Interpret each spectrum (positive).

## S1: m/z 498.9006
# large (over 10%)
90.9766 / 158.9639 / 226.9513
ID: Likely salt cluster ion: C7H3O10F6Na6+. (p = 0.96). Elutes at 7.1 min.

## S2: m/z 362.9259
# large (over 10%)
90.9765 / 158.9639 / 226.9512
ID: Reads as inorganic or metal-containing ion. (p = 0.80). Elutes at 7.1 min.

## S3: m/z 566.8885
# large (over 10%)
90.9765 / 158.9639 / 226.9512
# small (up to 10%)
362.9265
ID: Reads as inorganic or metal-containing ion. (p = 0.80). Elutes at 7.1 min.

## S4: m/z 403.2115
# large (over 10%)
83.0491 [C5H7O+] / 133.1012 [C10H13+] / 139.0387 [C7H7O3+] / 183.0647 [C9H11O4+]
# small (up to 10%)
93.0700 [C7H9+] / 105.0696 [C8H9+] / 107.0851 [C8H11+] / 119.0856 [C9H11+] / 121.1011 [C9H13+] / 123.0800 [C8H11O+] / 141.0545 [C7H9O3+] / 149.0959 [C10H13O+] / 167.0699 [C9H11O3+] / 235.0961 [C13H15O4+]
ID: C23H31O6+; most likely C23H30O6 as [M+H]+. No structure assigned. (p = 0.72). Elutes at 7.1 min.
Chance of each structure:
  COc1cc(=O)oc(C2(C)OC2C(C)=CC(C)=CC2(C)OC(C)C3(C)OC23)c1C as [M+H]+ 18%
  COc1cc(=O)oc(C(C)=CC(C)(O)C(O)C(C)=CC2(C)OC(C)C3(C)OC23)c1C as [M+H-H2O]+ 5%
  COc1cc(=O)oc(C(C)(O)C(O)C(C)=CC(C)=CC2(C)OC(C)C3(C)OC23)c1C as [M+H-H2O]+ 5%
  not listed 72%

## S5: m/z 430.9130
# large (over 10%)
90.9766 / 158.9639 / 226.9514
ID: Likely salt cluster ion: C6H6O12Na7+. (p = 0.84). Elutes at 7.2 min.

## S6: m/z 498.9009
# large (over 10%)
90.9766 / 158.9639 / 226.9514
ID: Likely salt cluster ion: C7H3O10F6Na6+. (p = 0.96). Elutes at 7.2 min.

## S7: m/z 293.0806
# large (over 10%)
277.0492 [C17H9O4+ (loss of CH4)] / 278.0570 [C17H10O4+•] / 293.0804 [precursor]
# small (up to 10%)
250.0621
ID: Tentatively karanjin, COc1c(-c2ccccc2)oc2c(ccc3occc32)c1=O (C18H12O4, [M+H]+). (p = 0.53). Elutes at 7.2 min.
Chance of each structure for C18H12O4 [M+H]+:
  karanjin, COc1c(-c2ccccc2)oc2c(ccc3occc32)c1=O 53%
  7-methoxy-8-phenylfuro[3,2-h]chromen-6-one, COc1c(-c2ccccc2)oc2c(ccc3ccoc32)c1=O 13%
  Ponganone XI, COc1c(-c2ccccc2)oc2cc3occc3cc2c1=O 9%
  CCc1c(C2=C=CC=C2)oc2c(cc(O)c3occc32)c1=O (in silico) 4%
  not listed 21%

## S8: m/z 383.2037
# large (over 10%)
293.2085 [C16H30NaO3+ (loss of C2H2O4)] / 315.0634 / 342.2137 / 383.2039 [precursor]
# small (up to 10%)
90.9765 / 152.0422 / 183.0267 [C6H8NaO5+] / 321.2038 [C17H30NaO4+ (loss of CH2O3)] / 337.1977 [C17H30NaO5+ (loss of CH2O2)] / 351.1778 [C17H28NaO6+ (loss of CH4O)] / 365.1934 [C18H30NaO6+ (loss of H2O)]
ID: Tentatively CCCCCCCCCCC(C(=O)O)C(O)(CCC(=O)OC)C(=O)O or a related isomer (C18H32O7, [M+Na]+). Class: Carboxylic acids and derivatives. This scan alone may not settle the call. (p = 0.55). Elutes at 7.2 min.
Chance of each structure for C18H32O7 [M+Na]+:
  CCCCCCCCCCC(C(=O)O)C(O)(CCC(=O)OC)C(=O)O 26%
  2-(6-ethoxycarbonylundecan-6-yl)-2-hydroxybutanedioic acid, CCCCCC(CCCCC)(C(=O)OCC)C(O)(CC(=O)O)C(=O)O 5%
  3,5-diethyl-4-hydroxyundecane-2,3,4-tricarboxylic acid, CCCCCCC(CC)(C(=O)O)C(O)(C(=O)O)C(CC)(CC)C(=O)O 3%
  not listed 66%

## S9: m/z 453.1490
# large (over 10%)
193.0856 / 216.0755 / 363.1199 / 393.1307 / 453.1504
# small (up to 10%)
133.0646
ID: Formula candidates: C16H31NaO11P+ (score 0.36, explains 83%). Elutes at 7.3 min.

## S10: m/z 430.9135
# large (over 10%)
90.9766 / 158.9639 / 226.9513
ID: Likely salt cluster ion: C6H6O12Na7+. (p = 0.84). Elutes at 7.3 min.

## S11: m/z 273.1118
# large (over 10%)
91.0542 [C7H7+] / 105.0698 [C8H9+] / 133.0646 [C9H9O+] / 141.0546 [C7H9O3+] / 273.1130 [precursor]
# small (up to 10%)
255.1012 [C16H15O3+ (loss of H2O)]
ID: C16H17O4+; most likely C16H16O4 as [M+H]+. No structure assigned. Class: Linear 1,3-diarylpropanoids. (p = 1.00). Elutes at 7.3 min.
Chance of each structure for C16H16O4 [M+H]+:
  2',6'-dihydroxy-4'-methoxydihydrochalcone, COc1cc(O)c(C(=O)CCc2ccccc2)c(O)c1 30%
  not listed 70%

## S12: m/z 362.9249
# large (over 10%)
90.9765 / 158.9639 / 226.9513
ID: Likely salt cluster ion: C5H5O10Na6+. (p = 0.94). Elutes at 7.3 min.

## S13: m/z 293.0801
# large (over 10%)
277.0494 [C17H9O4+ (loss of CH4)] / 278.0571 [C17H10O4+•] / 293.0805 [precursor]
# small (up to 10%)
250.0619 / 275.2000
ID: Tentatively karanjin, COc1c(-c2ccccc2)oc2c(ccc3occc32)c1=O (C18H12O4, [M+H]+). (p = 0.53). Elutes at 7.4 min.
Chance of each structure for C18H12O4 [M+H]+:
  karanjin, COc1c(-c2ccccc2)oc2c(ccc3occc32)c1=O 53%
  7-methoxy-8-phenylfuro[3,2-h]chromen-6-one, COc1c(-c2ccccc2)oc2c(ccc3ccoc32)c1=O 13%
  Ponganone XI, COc1c(-c2ccccc2)oc2cc3occc3cc2c1=O 9%
  CCc1c(C2=C=CC=C2)oc2c(cc(O)c3occc32)c1=O (in silico) 4%
  not listed 21%

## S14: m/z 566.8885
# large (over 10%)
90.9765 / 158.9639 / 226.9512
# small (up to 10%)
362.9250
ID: Reads as inorganic or metal-containing ion. (p = 0.80). Elutes at 7.4 min.

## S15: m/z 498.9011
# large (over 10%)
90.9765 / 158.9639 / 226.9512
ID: Likely salt cluster ion: C7H3O10F6Na6+. (p = 0.96). Elutes at 7.4 min.

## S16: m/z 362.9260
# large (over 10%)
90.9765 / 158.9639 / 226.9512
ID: Reads as inorganic or metal-containing ion. (p = 0.80). Elutes at 7.4 min.

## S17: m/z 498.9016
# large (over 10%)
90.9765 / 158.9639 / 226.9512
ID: Likely salt cluster ion: C7H3O10F6Na6+. (p = 0.96). Elutes at 7.5 min.

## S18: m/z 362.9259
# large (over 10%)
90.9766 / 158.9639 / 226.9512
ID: Likely salt cluster ion: C5H5O10Na6+. (p = 0.94). Elutes at 7.5 min.

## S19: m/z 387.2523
# large (over 10%)
93.0310 [C4H6NaO+] / 151.0754 [C9H11O2+] / 175.1092 [C10H16NaO+] / 257.1874 [C16H26NaO+] / 327.2291 [C20H32NaO2+ (loss of C2H4O2)] / 328.1601
# small (up to 10%)
83.0491 [C5H7O+] / 93.0698 [C7H9+] / 104.0278 / 139.0390 [C7H7O3+] / 148.8794 / 211.1469 [C16H19+] / 274.9632 / 340.1681
ID: C22H36NaO4+; most likely C22H36O4 as [M+Na]+. No structure assigned. (p = 0.84). Elutes at 7.5 min.

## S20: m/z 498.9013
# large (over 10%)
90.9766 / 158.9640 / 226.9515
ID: Likely salt cluster ion: C7H3O10F6Na6+. (p = 0.96). Elutes at 7.6 min.

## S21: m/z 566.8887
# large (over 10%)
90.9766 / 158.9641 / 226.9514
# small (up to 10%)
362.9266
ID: Reads as inorganic or metal-containing ion. (p = 0.80). Elutes at 7.6 min.

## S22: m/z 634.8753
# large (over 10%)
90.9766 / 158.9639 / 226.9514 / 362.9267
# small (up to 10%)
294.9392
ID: Reads as inorganic or metal-containing ion. (p = 0.80). Elutes at 7.6 min.

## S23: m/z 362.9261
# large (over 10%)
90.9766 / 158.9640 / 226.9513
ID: Likely salt cluster ion: C5H5O10Na6+. (p = 0.94). Elutes at 7.6 min.

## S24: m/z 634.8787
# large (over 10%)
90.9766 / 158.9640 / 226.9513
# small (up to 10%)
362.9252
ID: Reads as inorganic or metal-containing ion. (p = 0.80). Elutes at 7.6 min.

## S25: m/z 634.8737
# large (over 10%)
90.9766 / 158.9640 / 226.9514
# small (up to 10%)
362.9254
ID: Reads as inorganic or metal-containing ion. (p = 0.80). Elutes at 7.6 min.

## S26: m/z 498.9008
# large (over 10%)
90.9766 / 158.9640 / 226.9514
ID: Likely salt cluster ion: C7H3O10F6Na6+. (p = 0.96). Elutes at 7.7 min.

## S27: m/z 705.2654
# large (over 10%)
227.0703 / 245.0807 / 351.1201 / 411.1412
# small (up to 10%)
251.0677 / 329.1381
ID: Formula candidates: C40H42NaO10+ (score 0.42, explains 88%). Elutes at 7.7 min.

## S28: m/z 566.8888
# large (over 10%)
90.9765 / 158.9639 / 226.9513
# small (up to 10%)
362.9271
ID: Reads as inorganic or metal-containing ion. (p = 0.80). Elutes at 7.7 min.

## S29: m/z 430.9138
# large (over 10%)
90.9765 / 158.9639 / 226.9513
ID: Likely salt cluster ion: C6H6O12Na7+. (p = 0.84). Elutes at 7.8 min.

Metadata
Instrument: Q Exactive
Run details: material: NIH natural product standard mixture; treatment: post-column sodium acetate
Data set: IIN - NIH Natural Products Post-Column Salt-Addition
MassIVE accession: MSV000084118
